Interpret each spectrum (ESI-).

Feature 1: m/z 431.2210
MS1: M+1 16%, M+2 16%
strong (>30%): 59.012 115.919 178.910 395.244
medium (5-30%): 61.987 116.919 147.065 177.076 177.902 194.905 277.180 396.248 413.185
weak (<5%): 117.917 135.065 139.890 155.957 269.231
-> Best ion formula, uncertain: C22H36ClO6-. Another ion of the same compound would help confirm this. Eluted at 796 s. Energy setting: 30.

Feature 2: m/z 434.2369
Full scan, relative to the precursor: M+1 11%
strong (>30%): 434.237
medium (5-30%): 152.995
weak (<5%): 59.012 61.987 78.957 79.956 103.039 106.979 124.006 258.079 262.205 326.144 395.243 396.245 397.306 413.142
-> Likely the lipid LPA 18:2 (C21H39O7P, [M-H]-). What was isolated is the M+1 isotope of that ion. Confidence 0.81. Eluted at 796 s. Energy setting: 30.

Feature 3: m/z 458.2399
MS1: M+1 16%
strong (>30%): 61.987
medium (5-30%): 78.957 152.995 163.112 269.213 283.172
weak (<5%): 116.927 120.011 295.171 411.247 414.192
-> Candidate ion formulas, none certain: C19H42NO7P2- (score 0.20, explains 90%). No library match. Eluted at 797 s. Energy setting: 30.

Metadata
Organism or sample type: Mus musculus
Mass spectrometer: Thermo Q Exactive Orbitrap
Preparation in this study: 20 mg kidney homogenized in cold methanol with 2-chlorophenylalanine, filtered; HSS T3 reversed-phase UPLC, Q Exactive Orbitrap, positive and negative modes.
Method: negative mode
Treatment: unilateral ischemia-reperfusion (UIR)
Strain: C57BL/6
Time: day 21 after surgery
Material: kidney
Title: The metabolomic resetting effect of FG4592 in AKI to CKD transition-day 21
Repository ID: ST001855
